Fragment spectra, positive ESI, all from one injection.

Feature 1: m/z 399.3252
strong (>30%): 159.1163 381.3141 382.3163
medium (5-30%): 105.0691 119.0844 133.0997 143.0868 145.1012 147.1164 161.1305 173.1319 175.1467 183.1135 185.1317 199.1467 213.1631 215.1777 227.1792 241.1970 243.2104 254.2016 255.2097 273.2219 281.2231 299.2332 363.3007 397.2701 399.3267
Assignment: Likely formula C27H46O4 ([M+H-2H2O]+, ion C27H43O2+). Class: Steroids and steroid derivatives. RT = 7.3 min.
Chance of each structure for C27H46O4 [M+H-2H2O]+: 3alpha,7alpha,12alpha-trihydroxy-5beta-cholestan-26-al, CC(C=O)CCCC(C)C1CCC2C3C(O)CC4CC(O)CCC4(C)C3CC(O)C12C, p=17%; not listed, p=83%
Fragment ions: 399.3267: precursor; 381.3141: C27H41O+; 363.3007: C27H39+; 273.2219: C19H29O+; 255.2097: C19H27+; 254.2016: C19H26+•; 243.2104: C18H27+; 227.1792: C17H23+; 215.1777: C16H23+; 213.1631: C16H21+; 199.1467: C15H19+; 185.1317: C14H17+; 175.1467: C13H19+; 173.1319: C13H17+; 159.1163: C12H15+; 147.1164: C11H15+; 145.1012: C11H13+; 133.0997: C10H13+; 119.0844: C9H11+; 105.0691: C8H9+

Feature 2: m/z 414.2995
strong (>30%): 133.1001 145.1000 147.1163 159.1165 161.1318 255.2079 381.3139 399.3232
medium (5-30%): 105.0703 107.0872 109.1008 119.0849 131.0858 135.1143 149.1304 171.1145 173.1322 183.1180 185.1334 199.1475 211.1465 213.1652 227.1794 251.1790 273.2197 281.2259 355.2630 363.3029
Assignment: Composition C26H40NO3+; not identified further. Class: Steroids and steroid derivatives. A better scan would help confirm this. RT = 7.3 min.
Fragment ions: 355.2630: C24H35O2+; 281.2259: C21H29+; 273.2197: C19H29O+; 251.1790: C19H23+; 227.1794: C17H23+; 211.1465: C16H19+; 199.1475: C15H19+; 173.1322: C13H17+; 161.1318: C12H17+; 159.1165: C12H15+; 147.1163: C11H15+; 145.1000: C11H13+; 133.1001: C10H13+; 131.0858: C10H11+; 119.0849: C9H11+; 109.1008: C8H13+; 105.0703: C8H9+

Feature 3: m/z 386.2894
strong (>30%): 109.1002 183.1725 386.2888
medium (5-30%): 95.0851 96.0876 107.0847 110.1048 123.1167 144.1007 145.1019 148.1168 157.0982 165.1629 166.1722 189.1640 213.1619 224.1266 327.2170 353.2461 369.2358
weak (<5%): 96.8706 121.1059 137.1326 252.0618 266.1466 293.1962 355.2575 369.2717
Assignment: Tentative composition C21H40NO5+. RT = 7.3 min.
Fragment ions: 386.2888: precursor; 327.2170: C18H31O5+; 189.1640: C14H21+; 183.1725: C12H23O+; 165.1629: C12H21+; 144.1007: C7H14NO2+; 137.1326: C10H17+; 123.1167: C9H15+; 109.1002: C8H13+; 107.0847: C8H11+; 95.0851: C7H11+

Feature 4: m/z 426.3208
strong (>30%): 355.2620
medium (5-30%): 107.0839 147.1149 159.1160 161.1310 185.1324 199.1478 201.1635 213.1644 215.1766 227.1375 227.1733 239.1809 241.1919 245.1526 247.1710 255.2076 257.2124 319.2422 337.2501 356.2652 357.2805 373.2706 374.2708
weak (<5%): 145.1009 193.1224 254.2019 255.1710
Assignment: By mass alone: 159.1160 C12H15+. No formula scored well. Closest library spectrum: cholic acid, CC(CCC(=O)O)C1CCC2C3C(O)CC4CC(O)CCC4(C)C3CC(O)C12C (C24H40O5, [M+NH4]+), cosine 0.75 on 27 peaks; too weak to name it. RT = 7.3 min

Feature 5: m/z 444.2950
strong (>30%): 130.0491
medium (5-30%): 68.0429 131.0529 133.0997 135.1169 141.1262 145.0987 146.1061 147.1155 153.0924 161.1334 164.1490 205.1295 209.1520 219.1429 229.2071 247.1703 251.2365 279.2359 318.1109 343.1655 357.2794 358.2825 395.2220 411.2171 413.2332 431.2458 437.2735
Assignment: By mass alone: 135.1169 C10H15+, 130.0491 C5H8NO3+. No formula scored well. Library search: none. RT = 7.4 min

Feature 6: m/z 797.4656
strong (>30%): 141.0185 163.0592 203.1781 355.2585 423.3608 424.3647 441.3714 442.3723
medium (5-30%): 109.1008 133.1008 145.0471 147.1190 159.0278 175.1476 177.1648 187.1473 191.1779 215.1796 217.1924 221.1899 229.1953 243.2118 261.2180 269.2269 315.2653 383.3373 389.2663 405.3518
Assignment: [M+H]+ of C42H68O14; a weak lead is Soyasaponin III, CC1(C)CC(O)C2(C)CCC3(C)C(=CCC4C5(C)CCC(OC6OC(C(=O)O)C(O)C(O)C6OC6OC(CO)C(O)C(O)C6O)C(C)(CO)C5CCC43C)C2C1 or something close to it. RT = 7.4 min.
Chance of each structure for C42H68O14 [M+H]+: Soyasaponin III, CC1(C)CC(O)C2(C)CCC3(C)C(=CCC4C5(C)CCC(OC6OC(C(=O)O)C(O)C(O)C6OC6OC(CO)C(O)C(O)C6O)C(C)(CO)C5CCC43C)C2C1, p=65%; CC1(C)CC2C3=CCC4C5(C)CCC(OC6OC(C(=O)O)C(O)C(O)C6OC6OC(CO)C(O)C(O)C6O)C(C)(CO)C5CCC4(C)C3(C)CCC2(C)CC1O, p=7%; not listed, p=28%
Fragment ions: 441.3714: C30H49O2+; 423.3608: C30H47O+; 405.3518: C30H45+; 389.2663: C24H37O4+; 315.2653: C22H35O+; 269.2269: C20H29+; 229.1953: C17H25+; 221.1899: C15H25O+; 215.1796: C16H23+; 203.1781: C15H23+; 191.1779: C14H23+; 187.1473: C14H19+; 175.1476: C13H19+; 163.0592: C6H11O5+; 159.0278: C6H7O5+; 141.0185: C6H5O4+; 133.1008: C10H13+; 109.1008: C8H13+

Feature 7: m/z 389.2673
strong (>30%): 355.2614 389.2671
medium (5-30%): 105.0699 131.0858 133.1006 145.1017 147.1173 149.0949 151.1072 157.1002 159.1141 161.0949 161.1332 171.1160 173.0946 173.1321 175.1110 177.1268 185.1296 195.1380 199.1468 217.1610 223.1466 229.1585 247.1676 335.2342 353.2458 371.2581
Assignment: Composition C24H37O4+; not identified further. Class: Steroids and steroid derivatives. RT = 7.4 min.
Fragment ions: 389.2671: precursor; 371.2581: C24H35O3+; 353.2458: C24H33O2+; 335.2342: C24H31O+; 247.1676: C16H23O2+; 229.1585: C16H21O+; 199.1468: C15H19+; 195.1380: C12H19O2+; 177.1268: C12H17O+; 175.1110: C12H15O+; 173.1321: C13H17+; 173.0946: C12H13O+; 171.1160: C13H15+; 161.0949: C11H13O+; 157.1002: C12H13+; 149.0949: C10H13O+; 147.1173: C11H15+; 145.1017: C11H13+; 133.1006: C10H13+; 131.0858: C10H11+; 105.0699: C8H9+

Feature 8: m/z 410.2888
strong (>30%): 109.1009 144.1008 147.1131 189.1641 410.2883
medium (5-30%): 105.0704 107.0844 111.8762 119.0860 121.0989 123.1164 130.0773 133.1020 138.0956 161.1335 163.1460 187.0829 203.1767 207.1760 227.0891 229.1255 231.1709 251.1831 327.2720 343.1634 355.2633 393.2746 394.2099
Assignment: Tentative composition C23H40NO5+. RT = 7.5 min

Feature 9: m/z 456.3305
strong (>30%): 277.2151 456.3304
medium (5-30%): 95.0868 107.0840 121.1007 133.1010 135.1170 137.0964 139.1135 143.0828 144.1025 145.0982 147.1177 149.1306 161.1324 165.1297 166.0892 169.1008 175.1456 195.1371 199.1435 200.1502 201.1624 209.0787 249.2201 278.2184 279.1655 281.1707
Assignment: Tentatively the lipid CAR 18:2;O2 (C25H45NO6, [M+H]+). A better scan would help confirm this. RT = 7.5 min.
Fragment ions: 456.3304: precursor; 277.2151: C18H29O2+; 249.2201: C17H29O+; 209.0787: C11H13O4+; 201.1624: C15H21+; 195.1371: C12H19O2+; 169.1008: C13H13+; 161.1324: C12H17+; 144.1025: C7H14NO2+; 137.0964: C9H13O+; 135.1170: C10H15+; 133.1010: C10H13+; 121.1007: C9H13+

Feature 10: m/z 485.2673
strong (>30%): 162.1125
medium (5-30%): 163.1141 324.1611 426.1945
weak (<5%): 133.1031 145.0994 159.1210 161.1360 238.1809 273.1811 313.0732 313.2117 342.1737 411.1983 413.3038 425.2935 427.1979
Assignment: Precursor loses C3H9N to 426.1945. By mass alone: 162.1125 C7H16NO3+. Tentative formulas, best first: C24H41N2O6S+ 0.10. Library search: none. RT = 7.5 min

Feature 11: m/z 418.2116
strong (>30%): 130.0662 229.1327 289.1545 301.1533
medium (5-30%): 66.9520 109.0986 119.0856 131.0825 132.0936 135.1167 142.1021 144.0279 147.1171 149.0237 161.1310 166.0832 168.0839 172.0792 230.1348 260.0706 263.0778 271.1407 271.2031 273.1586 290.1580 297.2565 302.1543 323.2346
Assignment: Likely formula C25H27N3O3 ([M+H]+, ion C25H28N3O3+). A better scan would help confirm this. RT = 7.5 min.
Fragment ions: 301.1533: C17H21N2O3+; 289.1545: C16H21N2O3+; 273.1586: C16H21N2O2+; 260.0706: C17H10NO2+; 229.1327: C14H17N2O+; 161.1310: C12H17+; 149.0237: C8H5O3+; 147.1171: C11H15+; 135.1167: C10H15+; 119.0856: C9H11+

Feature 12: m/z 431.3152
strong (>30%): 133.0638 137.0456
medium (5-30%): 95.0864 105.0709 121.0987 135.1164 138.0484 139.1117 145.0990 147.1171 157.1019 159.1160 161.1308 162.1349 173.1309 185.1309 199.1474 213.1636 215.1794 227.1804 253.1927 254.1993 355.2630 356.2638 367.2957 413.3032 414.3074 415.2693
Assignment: Composition C27H43O4+; not identified further. Some main peaks are unassigned, so the spectrum may be mixed. RT = 7.6 min

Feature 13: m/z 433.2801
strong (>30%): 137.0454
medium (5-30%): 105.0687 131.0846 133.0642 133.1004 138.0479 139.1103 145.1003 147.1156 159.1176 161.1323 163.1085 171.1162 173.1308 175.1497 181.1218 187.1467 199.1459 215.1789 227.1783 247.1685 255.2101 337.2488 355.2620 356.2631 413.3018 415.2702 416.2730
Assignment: Precursor loses H2O to 415.2702. By mass alone: 171.1162 C13H15+, 161.1323 C12H17+, 145.1003 C11H13+, 133.1004 C10H13+, 131.0846 C10H11+. No formula scored well. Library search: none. RT = 7.6 min

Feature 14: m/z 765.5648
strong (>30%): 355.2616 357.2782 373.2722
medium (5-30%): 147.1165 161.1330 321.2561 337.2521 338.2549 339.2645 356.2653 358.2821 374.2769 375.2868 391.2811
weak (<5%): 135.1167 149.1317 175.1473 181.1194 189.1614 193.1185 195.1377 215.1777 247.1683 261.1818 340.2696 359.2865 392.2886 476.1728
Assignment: Likely formula C48H76O7 ([M+H]+, ion C48H77O7+). RT = 7.7 min.
Chance of each structure: CC(CCC(=O)OC1CCC2(C)C(C1)CC(O)C1C2CCC2(C)C(C(C)CCC(=O)O)CCC12)C1CCC2C3C(=O)CC4CC(O)CCC4(C)C3CCC12C as [M+H]+, p=26%; CC(CCC(=O)O)C1CCC2C3C(O)CC4CC(OC(=O)CCC(C)C5CCC6C7C(O)CC8CC(O)CCC8(C)C7CC(O)C56C)CCC4(C)C3CCC12C as [M+H-H2O]+, p=9%; CC(CCC(=O)OC1CCC2(C)C(CCC3C2CC(O)C2(C)C(C(C)CCC(=O)O)CCC32)C1)C1CCC2C3CCC4CC(O)CCC4(C)C3CC(=O)C12C as [M+H]+, p=4%; CC(CCC(=O)O)C1CCC2C3C(O)CC4CC(OC(=O)CCC(C)C5CCC6C7CCC8CC(O)CCC8(C)C7CC(=O)C56C)CCC4(C)C3CCC12C as [M+H]+ (in silico), p=3%; not listed, p=58%
Fragment ions: 391.2811: C24H39O4+; 375.2868: C24H39O3+; 373.2722: C24H37O3+; 357.2782: C24H37O2+; 355.2616: C24H35O2+; 337.2521: C24H33O+; 321.2561: C24H33+; 247.1683: C16H23O2+; 195.1377: C12H19O2+; 161.1330: C12H17+; 147.1165: C11H15+; 135.1167: C10H15+

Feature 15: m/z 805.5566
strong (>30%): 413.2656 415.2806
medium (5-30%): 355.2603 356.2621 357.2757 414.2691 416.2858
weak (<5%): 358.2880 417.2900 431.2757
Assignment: Tentative composition C48H78NaO8+. Class: Steroids and steroid derivatives. RT = 7.8 min.
Chance of each structure for C48H78O8 [M+Na]+: CC(CCC(=O)OC1CCC2(C)C(C1)CC(O)C1C2CC(O)C2(C)C(C(C)CCC(=O)O)CCC12)C1CCC2C3CCC4CC(O)CCC4(C)C3CC(O)C12C, p=13%; CC(CCC(=O)OC1CCC2(C)C(C1)CC(O)C1C2CC(O)C2(C)C(C(C)CCC(=O)O)CCC12)C1CCC2C3C(O)CC4CC(O)CCC4(C)C3CCC12C, p=11%; not listed, p=76%

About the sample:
Listed for the study as a whole: Homo sapiens, Rattus norvegicus
Mass spectrometer: maXis
Preparation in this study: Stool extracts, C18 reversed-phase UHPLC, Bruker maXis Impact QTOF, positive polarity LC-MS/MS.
Material: stool
Method: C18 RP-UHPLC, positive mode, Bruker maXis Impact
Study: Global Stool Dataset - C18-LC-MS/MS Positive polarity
Keywords: Stool
